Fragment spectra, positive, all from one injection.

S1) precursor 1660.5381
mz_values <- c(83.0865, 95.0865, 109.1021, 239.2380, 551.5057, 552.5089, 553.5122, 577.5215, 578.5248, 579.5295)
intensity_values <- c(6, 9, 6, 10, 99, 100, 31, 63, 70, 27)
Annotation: Composition C106H204NaO10+; not identified further. Another ion of the same compound would help confirm this. Much of the strong signal is not assigned to this ion. Eluted at 1027 s. Collision energy 25.

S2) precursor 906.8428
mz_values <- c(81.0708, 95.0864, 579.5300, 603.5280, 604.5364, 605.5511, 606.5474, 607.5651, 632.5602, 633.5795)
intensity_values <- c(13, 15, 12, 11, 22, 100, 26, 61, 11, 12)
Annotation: Composition C57H110NO6+; not identified further. The selected precursor is its M+2 isotope peak. Eluted at 1030 s. Collision energy 25.

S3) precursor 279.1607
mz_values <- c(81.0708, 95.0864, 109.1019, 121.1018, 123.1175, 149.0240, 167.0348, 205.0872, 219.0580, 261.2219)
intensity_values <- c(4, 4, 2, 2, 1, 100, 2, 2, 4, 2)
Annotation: Likely formula C16H22O4 ([M+H]+, ion C16H23O4+). Likely class: Benzene and substituted derivatives. Estimated probability 0.98. Eluted at 1028 s. Collision energy 25.
Peak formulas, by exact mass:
- 95.0864 = C7H11+
- 149.0240 = C8H5O3+
Chance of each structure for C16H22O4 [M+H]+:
- Dibutyl phthalate, CCCCOC(=O)c1ccccc1C(=O)OCCCC (30%)
- Diisobutyl phthalate, CC(C)COC(=O)c1ccccc1C(=O)OCC(C)C (7%)
- MEHP, CCCCC(CC)COC(=O)c1ccccc1C(=O)O (5%)
- something else (58%)

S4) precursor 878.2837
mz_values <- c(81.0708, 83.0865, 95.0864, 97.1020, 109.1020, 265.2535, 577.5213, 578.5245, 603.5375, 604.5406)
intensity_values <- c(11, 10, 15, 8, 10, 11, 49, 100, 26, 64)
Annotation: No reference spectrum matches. No formula scored well. Fragments with one fitting formula: 109.1020 C8H13+, 97.1020 C7H13+, 95.0864 C7H11+, 83.0865 C6H11+, 81.0708 C6H9+. The spectrum may be mixed. Eluted at 1026 s. Collision energy 25.

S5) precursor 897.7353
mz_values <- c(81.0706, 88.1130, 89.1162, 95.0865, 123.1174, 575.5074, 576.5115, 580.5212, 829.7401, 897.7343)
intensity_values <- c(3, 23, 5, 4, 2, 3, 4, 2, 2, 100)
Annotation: Composition C55H102KO6+; not identified further. Another ion of the same compound would help confirm this. Eluted at 1023 s. Collision energy 25.

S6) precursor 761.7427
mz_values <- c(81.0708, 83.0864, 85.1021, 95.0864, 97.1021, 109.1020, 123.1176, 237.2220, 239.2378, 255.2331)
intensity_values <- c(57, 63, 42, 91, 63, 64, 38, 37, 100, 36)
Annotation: Tentative composition C50H97O4+. Another ion of the same compound would help confirm this. Estimated probability 0.68. Eluted at 1028 s. Collision energy 25.
Peak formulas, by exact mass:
- 81.0708 = C6H9+
- 83.0864 = C6H11+
- 85.1021 = C6H13+
- 95.0864 = C7H11+
- 97.1021 = C7H13+
- 109.1020 = C8H13+
- 123.1176 = C9H15+
- 255.2331 = C16H31O2+

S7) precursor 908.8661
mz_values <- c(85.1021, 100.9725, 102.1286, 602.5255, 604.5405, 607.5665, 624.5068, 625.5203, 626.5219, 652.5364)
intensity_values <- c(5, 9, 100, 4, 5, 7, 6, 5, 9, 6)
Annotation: Composition C57H114NO6+; not identified further. Likely class: Glycerolipids. A better scan would help confirm this. Estimated probability 0.98. Eluted at 1030 s. Collision energy 25.
Peak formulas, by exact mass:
- 85.1021 = C6H13+

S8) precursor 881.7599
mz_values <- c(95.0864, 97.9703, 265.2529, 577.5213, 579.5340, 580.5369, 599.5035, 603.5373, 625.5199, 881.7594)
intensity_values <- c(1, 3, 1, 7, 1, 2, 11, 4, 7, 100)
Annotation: Composition C55H102NaO6+; not identified further. Likely class: Glycerolipids. Estimated probability 0.98. Eluted at 1022 s. Collision energy 25.
Peak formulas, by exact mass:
- 95.0864 = C7H11+
- 265.2529 = C16H34NaO+
- 577.5213 = C35H70NaO4+
- 603.5373 = C37H72NaO4+
- 625.5199 = C39H70NaO4+
- 881.7594 = C55H102NaO6+ precursor

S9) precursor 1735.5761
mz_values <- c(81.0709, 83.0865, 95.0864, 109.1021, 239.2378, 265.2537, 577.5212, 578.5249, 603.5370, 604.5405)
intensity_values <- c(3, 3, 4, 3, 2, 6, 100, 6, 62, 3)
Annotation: Composition C110H208NO12+; not identified further. Another ion of the same compound would help confirm this. Much of the strong signal is not assigned to this ion. Eluted at 1025 s. Collision energy 25.

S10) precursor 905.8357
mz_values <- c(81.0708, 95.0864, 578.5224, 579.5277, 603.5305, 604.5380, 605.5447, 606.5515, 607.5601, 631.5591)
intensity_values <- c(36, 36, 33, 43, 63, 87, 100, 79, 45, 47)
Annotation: Composition C57H110NO6+; not identified further. The selected precursor is its M+1 isotope peak. Estimated probability 0.96. Eluted at 1030 s. Collision energy 25.

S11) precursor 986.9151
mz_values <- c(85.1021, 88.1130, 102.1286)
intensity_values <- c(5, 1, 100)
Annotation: Tentative composition C63H120NO6+. Likely class: Glycerolipids. Estimated probability 0.83. Eluted at 1030 s. Collision energy 25.
Peak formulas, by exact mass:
- 85.1021 = C6H13+

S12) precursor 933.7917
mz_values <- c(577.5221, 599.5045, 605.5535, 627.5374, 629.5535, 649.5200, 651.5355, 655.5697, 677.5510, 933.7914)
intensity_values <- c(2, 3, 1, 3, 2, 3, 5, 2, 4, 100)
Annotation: Tentative composition C59H106NaO6+. Eluted at 1031 s. Collision energy 25.
Peak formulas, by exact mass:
- 599.5045 = C37H68NaO4+
- 627.5374 = C39H72NaO4+
- 649.5200 = C41H70NaO4+
- 651.5355 = C41H72NaO4+
- 933.7914 = C59H106NaO6+ precursor

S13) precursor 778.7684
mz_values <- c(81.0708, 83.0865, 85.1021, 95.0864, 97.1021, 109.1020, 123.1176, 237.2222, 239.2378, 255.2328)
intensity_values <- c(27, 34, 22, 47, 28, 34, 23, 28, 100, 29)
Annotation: Likely formula C50H96O4 ([M+NH4]+, ion C50H100NO4+). Estimated probability 0.79. Eluted at 1027 s. Collision energy 25.
Peak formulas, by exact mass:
- 81.0708 = C6H9+
- 83.0865 = C6H11+
- 85.1021 = C6H13+
- 95.0864 = C7H11+
- 97.1021 = C7H13+
- 109.1020 = C8H13+
- 123.1176 = C9H15+

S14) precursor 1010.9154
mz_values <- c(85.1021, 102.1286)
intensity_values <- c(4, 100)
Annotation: Tentative composition C65H120NO6+. A better scan would help confirm this. Estimated probability 0.70. Eluted at 1022 s. Collision energy 25.
Peak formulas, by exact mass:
- 85.1021 = C6H13+

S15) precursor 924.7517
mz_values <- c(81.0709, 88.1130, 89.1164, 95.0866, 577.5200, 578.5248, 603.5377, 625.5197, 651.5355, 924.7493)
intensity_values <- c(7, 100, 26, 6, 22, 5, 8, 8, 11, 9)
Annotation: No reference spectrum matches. No formula scored well. Fragments with one fitting formula: 95.0866 C7H11+, 88.1130 C5H14N+, 81.0709 C6H9+. The spectrum may be mixed. Eluted at 1024 s. Collision energy 25.

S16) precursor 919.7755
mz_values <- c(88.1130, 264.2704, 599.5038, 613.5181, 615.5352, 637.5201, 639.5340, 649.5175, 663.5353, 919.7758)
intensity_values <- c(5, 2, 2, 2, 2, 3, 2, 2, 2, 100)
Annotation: Composition C58H104NaO6+; not identified further. Another ion of the same compound would help confirm this. Estimated probability 0.95. Eluted at 1021 s. Collision energy 25.
Peak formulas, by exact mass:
- 599.5038 = C37H68NaO4+
- 615.5352 = C38H72NaO4+
- 637.5201 = C40H70NaO4+
- 663.5353 = C42H72NaO4+
- 919.7758 = C58H104NaO6+ precursor

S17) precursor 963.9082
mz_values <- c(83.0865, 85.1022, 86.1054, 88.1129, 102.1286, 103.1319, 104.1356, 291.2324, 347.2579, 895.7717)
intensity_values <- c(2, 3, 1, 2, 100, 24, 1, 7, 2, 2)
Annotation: Tentative composition C60H119N2O6+. Another ion of the same compound would help confirm this. Estimated probability 0.57. Eluted at 1029 s. Collision energy 25.
Peak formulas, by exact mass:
- 102.1286 = C6H16N+

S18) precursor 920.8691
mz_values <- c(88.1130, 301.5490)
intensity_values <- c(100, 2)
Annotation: Tentative composition C58H114NO6+. A better scan would help confirm this. Estimated probability 0.78. Eluted at 1025 s. Collision energy 25.

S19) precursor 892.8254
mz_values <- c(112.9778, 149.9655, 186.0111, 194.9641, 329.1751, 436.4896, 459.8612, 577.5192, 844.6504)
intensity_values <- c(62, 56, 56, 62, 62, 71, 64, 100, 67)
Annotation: Composition C56H108NO6+; not identified further. The selected precursor is its M+2 isotope peak. Eluted at 1024 s. Collision energy 25.

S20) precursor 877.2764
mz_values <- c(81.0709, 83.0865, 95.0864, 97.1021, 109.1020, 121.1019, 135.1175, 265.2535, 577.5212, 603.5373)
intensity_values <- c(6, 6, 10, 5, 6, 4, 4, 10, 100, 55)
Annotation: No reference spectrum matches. No formula scored well. Fragments with one fitting formula: 109.1020 C8H13+, 97.1021 C7H13+, 95.0864 C7H11+, 83.0865 C6H11+, 81.0709 C6H9+. The spectrum may be mixed. Eluted at 1025 s. Collision energy 25.

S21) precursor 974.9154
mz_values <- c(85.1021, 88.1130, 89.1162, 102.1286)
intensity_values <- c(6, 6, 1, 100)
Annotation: Tentative composition C62H120NO6+. A better scan would help confirm this. Estimated probability 0.84. Eluted at 1032 s. Collision energy 25.
Peak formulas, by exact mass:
- 85.1021 = C6H13+

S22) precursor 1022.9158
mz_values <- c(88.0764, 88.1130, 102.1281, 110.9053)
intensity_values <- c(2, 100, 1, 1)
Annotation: Tentative composition C66H120NO6+. A better scan would help confirm this. Estimated probability 0.76. Eluted at 1021 s. Collision energy 25.

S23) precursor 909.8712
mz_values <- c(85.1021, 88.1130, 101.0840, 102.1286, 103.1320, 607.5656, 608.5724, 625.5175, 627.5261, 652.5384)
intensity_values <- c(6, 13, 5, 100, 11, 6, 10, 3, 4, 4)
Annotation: Tentative composition C57H114NO6+. The selected precursor is its M+1 isotope peak. Estimated probability 0.86. Eluted at 1032 s. Collision energy 25.

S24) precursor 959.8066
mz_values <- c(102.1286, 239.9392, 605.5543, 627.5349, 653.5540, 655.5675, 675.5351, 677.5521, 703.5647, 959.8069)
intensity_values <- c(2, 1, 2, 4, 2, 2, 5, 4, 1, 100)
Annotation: Composition C61H108NaO6+; not identified further. Likely class: Glycerolipids. Another ion of the same compound would help confirm this. Estimated probability 0.96. Eluted at 1032 s. Collision energy 25.
Peak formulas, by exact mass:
- 655.5675 = C41H76NaO4+
- 677.5521 = C43H74NaO4+
- 959.8069 = C61H108NaO6+ precursor

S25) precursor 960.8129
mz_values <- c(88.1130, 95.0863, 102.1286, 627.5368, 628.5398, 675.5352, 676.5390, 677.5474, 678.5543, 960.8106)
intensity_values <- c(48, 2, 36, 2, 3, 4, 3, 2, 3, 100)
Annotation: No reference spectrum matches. No formula scored well. Fragments with one fitting formula: 102.1286 C6H16N+, 88.1130 C5H14N+. The spectrum may be mixed. Eluted at 1032 s. Collision energy 25.

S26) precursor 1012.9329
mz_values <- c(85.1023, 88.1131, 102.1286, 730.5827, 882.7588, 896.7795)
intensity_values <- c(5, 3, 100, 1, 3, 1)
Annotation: Tentative composition C65H122NO6+. Estimated probability 0.88. Eluted at 1032 s. Collision energy 25.
Peak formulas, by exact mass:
- 85.1023 = C6H13+

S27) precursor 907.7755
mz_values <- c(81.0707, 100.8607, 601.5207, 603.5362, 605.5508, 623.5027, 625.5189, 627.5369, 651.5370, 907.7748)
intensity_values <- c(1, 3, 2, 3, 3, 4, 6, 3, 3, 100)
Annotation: Composition C57H104NaO6+; not identified further. Estimated probability 0.99. Eluted at 1029 s. Collision energy 25.
Peak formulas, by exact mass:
- 81.0707 = C6H9+
- 601.5207 = C37H70NaO4+
- 603.5362 = C37H72NaO4+
- 605.5508 = C37H74NaO4+
- 627.5369 = C39H72NaO4+
- 651.5370 = C41H72NaO4+
- 907.7748 = C57H104NaO6+ precursor

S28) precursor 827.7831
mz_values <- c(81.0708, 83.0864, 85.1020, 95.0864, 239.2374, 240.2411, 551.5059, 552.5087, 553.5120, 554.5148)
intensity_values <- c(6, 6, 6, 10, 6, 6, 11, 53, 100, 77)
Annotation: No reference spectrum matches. No formula scored well. Fragments with one fitting formula: 95.0864 C7H11+, 85.1020 C6H13+, 83.0864 C6H11+, 81.0708 C6H9+. Eluted at 1029 s. Collision energy 25.

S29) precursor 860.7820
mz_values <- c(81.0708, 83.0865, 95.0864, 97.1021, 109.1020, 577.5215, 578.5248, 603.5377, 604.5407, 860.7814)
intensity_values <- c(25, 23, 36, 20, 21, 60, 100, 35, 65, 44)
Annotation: Composition C55H103O6+; not identified further. The selected precursor is its M+1 isotope peak. Eluted at 1025 s. Collision energy 25.

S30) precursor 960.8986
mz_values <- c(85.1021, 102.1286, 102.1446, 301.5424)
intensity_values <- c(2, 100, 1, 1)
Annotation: Tentative composition C61H118NO6+. Estimated probability 0.59. Eluted at 1028 s. Collision energy 25.

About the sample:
Sample origin: Mus musculus
MS platform: Thermo Q Exactive Plus Orbitrap
Study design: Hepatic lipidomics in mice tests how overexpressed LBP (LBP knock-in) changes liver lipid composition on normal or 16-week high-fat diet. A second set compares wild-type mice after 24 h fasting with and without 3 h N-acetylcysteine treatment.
This injection: treatment: high-fat diet; material: liver; time: 16 weeks; genotype: wild type; method: positive mode, reversed phase C18
Study: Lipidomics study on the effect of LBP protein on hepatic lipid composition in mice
